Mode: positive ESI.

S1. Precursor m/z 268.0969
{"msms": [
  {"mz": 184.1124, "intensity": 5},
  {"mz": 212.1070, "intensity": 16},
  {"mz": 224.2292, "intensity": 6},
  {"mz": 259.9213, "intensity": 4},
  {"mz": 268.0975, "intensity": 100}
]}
Composition C16H14NO3+; not identified further. (p = 1.00). Observed at 6.4 min.
Assigned peaks: 268.0975 C16H14NO3+ precursor | 212.1070 C14H14NO+ | 184.1124 C13H14N+
Ranked candidates for C16H15NO4 [M+H-H2O]+: Coumarin 343, O=C(O)c1cc2cc3c4c(c2oc1=O)CCCN4CCC3 (30%) | none of these (70%)

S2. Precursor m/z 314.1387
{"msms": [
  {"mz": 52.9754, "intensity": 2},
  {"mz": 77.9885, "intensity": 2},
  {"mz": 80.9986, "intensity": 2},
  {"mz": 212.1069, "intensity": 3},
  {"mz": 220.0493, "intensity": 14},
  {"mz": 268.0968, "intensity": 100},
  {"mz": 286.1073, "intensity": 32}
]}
[M+H]+ of C18H19NO4; best candidate, uncertain: Coumarin 314, CCOC(=O)c1cc2cc3c4c(c2oc1=O)CCCN4CCC3. Class: Coumarins and derivatives. (p = 0.67). Observed at 6.8 min.
Assigned peaks: 286.1073 C16H16NO4+ | 268.0968 C16H14NO3+
Ranked candidates for C18H19NO4 [M+H]+: Coumarin 314, CCOC(=O)c1cc2cc3c4c(c2oc1=O)CCCN4CCC3 (67%) | none of these (33%)

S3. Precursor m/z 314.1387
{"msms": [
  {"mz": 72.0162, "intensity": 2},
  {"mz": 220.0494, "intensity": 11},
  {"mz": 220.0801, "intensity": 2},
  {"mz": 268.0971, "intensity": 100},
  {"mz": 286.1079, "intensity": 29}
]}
Likely Coumarin 314, CCOC(=O)c1cc2cc3c4c(c2oc1=O)CCCN4CCC3 (C18H19NO4, [M+H]+). (p = 0.84). Observed at 6.9 min.
Assigned peaks: 286.1079 C16H16NO4+ | 268.0971 C16H14NO3+
Ranked candidates for C18H19NO4 [M+H]+: Coumarin 314, CCOC(=O)c1cc2cc3c4c(c2oc1=O)CCCN4CCC3 (84%) | CCOC(=O)c1c(-c2ccccc2)c(C(C)=O)c(=O)n(C)c1C (3%) | none of these (13%)

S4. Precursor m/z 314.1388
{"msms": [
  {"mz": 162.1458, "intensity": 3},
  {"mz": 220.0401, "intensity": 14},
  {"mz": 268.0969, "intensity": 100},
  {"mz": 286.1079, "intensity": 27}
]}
Likely Coumarin 314, CCOC(=O)c1cc2cc3c4c(c2oc1=O)CCCN4CCC3 (C18H19NO4, [M+H]+). (p = 0.83). Observed at 7.2 min.
Assigned peaks: 286.1079 C16H16NO4+ | 268.0969 C16H14NO3+
Ranked candidates for C18H19NO4 [M+H]+: Coumarin 314, CCOC(=O)c1cc2cc3c4c(c2oc1=O)CCCN4CCC3 (83%) | none of these (17%)

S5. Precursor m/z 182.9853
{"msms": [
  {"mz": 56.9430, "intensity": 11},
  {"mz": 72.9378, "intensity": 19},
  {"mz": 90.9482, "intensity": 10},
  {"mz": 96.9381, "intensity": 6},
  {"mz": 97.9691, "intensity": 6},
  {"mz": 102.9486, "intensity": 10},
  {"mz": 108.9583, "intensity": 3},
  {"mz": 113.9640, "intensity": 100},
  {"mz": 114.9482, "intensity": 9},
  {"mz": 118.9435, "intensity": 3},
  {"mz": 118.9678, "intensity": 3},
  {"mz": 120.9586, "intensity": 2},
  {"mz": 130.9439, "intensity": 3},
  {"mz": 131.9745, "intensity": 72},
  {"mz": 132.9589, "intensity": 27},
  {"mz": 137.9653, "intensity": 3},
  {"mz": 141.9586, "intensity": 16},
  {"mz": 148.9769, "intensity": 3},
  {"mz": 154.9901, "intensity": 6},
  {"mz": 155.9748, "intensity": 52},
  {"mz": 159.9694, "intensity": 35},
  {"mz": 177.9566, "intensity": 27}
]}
Reads as inorganic or metal-containing ion. (p = 0.80). Observed at 8.2 min.

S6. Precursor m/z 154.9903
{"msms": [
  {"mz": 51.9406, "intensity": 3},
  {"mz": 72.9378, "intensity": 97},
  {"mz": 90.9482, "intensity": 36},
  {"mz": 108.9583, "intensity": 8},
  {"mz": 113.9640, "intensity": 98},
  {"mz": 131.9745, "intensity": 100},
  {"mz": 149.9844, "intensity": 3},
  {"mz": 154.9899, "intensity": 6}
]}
Reads as inorganic or metal-containing ion. (p = 0.80). Observed at 8.2 min.

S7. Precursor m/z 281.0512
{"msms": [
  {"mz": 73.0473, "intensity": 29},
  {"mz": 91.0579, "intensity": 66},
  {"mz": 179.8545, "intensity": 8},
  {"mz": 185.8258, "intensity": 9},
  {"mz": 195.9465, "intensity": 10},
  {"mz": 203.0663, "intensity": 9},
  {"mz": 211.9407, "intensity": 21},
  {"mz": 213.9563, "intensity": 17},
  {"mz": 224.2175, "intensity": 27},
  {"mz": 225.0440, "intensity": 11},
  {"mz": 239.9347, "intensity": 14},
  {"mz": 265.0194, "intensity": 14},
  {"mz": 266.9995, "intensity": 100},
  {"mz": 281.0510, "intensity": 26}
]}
Reads as siloxane background ion. (p = 0.95). Observed at 8.2 min.

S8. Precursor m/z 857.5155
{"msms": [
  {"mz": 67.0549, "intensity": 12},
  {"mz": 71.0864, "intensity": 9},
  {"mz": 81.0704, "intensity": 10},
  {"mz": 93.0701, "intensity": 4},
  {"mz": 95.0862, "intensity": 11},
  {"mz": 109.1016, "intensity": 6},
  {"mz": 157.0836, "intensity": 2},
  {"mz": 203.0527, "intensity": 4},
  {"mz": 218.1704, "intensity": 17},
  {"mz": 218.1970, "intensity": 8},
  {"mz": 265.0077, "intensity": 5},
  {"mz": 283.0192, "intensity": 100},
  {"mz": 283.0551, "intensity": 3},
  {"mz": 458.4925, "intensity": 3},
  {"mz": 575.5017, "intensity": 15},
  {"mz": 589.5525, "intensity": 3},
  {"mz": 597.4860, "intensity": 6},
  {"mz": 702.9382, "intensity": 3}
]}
C43H79NaO13P+; most likely C43H79O13P as [M+Na]+. No structure assigned. Class: Glycerophospholipids. A better scan would help confirm this. (p = 0.88). Observed at 8.2 min.
Assigned peaks: 575.5017 C35H68NaO4+ | 283.0192 C6H13NaO9P+ | 109.1016 C8H13+ | 95.0862 C7H11+ | 93.0701 C7H9+ | 81.0704 C6H9+ | 71.0864 C5H11+ | 67.0549 C5H7+

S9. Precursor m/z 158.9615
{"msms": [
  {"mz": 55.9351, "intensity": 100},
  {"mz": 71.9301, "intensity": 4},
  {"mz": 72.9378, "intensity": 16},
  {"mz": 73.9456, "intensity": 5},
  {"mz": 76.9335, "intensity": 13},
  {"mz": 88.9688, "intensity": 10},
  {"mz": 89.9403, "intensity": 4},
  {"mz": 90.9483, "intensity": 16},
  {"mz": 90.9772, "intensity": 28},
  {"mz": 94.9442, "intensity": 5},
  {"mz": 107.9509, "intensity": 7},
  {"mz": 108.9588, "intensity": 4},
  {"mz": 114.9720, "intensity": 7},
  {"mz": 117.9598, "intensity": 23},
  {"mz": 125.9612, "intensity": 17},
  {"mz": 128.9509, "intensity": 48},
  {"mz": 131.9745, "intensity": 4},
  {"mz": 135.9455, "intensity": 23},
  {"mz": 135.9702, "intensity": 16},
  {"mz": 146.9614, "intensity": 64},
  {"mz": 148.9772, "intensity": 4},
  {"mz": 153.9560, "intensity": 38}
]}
Reads as inorganic or metal-containing ion. (p = 0.80). Observed at 8.3 min.

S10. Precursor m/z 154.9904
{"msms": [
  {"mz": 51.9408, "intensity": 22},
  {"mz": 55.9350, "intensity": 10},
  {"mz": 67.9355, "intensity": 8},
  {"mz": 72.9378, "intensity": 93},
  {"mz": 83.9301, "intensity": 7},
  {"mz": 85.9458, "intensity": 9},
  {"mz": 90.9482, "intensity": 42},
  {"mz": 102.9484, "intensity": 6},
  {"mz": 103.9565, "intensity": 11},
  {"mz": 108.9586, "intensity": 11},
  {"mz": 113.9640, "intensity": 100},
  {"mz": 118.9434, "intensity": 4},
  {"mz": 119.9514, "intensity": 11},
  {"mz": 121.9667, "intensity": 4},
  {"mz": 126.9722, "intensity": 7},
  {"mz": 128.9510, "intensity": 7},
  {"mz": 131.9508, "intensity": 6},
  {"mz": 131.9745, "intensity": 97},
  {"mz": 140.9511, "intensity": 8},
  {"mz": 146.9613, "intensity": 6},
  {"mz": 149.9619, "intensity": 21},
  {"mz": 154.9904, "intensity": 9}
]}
Reads as inorganic or metal-containing ion. (p = 0.80). Observed at 8.3 min.

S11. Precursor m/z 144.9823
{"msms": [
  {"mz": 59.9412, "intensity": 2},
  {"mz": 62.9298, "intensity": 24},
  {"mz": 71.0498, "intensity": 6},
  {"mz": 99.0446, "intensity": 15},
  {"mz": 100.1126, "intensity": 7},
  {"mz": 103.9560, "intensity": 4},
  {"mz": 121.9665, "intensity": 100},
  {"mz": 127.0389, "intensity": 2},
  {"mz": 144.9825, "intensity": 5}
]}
Reads as inorganic or metal-containing ion. (p = 0.80). Observed at 8.3 min.

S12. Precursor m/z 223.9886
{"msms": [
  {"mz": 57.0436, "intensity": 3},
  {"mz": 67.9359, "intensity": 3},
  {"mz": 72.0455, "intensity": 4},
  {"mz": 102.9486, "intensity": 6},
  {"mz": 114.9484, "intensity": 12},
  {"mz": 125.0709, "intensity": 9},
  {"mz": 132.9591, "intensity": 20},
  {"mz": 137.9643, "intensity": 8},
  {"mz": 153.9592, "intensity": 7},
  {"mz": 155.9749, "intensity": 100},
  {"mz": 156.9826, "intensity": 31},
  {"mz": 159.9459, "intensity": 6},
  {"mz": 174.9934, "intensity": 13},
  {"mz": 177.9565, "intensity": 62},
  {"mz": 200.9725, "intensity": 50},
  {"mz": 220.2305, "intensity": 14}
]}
Reads as inorganic or metal-containing ion. (p = 0.80). Observed at 8.3 min.

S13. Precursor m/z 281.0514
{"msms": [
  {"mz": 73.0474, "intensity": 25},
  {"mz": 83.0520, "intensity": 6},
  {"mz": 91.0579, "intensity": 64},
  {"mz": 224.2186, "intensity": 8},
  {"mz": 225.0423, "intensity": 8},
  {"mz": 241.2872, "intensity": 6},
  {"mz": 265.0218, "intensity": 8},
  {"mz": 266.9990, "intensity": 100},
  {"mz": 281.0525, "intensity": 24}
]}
Reads as siloxane background ion. (p = 0.95). Observed at 8.3 min.

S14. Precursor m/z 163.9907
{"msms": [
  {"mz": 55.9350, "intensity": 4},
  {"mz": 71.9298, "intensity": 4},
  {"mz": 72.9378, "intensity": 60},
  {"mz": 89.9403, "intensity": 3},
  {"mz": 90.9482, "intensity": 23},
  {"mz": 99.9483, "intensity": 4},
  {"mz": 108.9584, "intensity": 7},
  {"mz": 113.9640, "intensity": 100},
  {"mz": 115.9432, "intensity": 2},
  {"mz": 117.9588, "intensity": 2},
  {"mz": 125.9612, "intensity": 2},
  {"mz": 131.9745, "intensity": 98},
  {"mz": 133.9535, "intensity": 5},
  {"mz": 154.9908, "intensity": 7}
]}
Reads as inorganic or metal-containing ion. (p = 0.80). Observed at 8.3 min.

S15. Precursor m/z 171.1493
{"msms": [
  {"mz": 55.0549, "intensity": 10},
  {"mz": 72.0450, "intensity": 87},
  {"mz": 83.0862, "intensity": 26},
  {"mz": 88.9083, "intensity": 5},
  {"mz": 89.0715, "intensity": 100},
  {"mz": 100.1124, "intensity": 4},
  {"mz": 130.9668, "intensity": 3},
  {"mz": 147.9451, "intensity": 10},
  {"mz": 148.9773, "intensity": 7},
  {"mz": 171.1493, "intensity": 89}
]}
C9H19N2O+; most likely C9H18N2O as [M+H]+. No structure assigned. (p = 0.90). Observed at 8.3 min.
Assigned peaks: 171.1493 C9H19N2O+ precursor | 100.1124 C6H14N+ | 89.0715 C3H9N2O+ | 83.0862 C6H11+ | 72.0450 C3H6NO+ | 55.0549 C4H7+
Ranked candidates for C9H18N2O [M+H]+: 3-Cyclohexyl-1,1-dimethylurea, CN(C)C(=O)NC1CCCCC1 (28%) | none of these (72%)

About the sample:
MS platform: Q Exactive HF
Preparation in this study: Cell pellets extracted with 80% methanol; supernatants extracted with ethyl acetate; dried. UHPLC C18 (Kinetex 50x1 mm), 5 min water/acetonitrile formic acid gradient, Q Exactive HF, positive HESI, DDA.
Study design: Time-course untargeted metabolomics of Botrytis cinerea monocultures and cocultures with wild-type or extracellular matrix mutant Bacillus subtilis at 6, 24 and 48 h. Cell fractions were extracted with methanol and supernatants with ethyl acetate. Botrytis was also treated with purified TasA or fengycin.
Run type: pooled QC
Method: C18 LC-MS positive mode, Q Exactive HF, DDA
Data set: Botrytis-Bacillus - Interaction
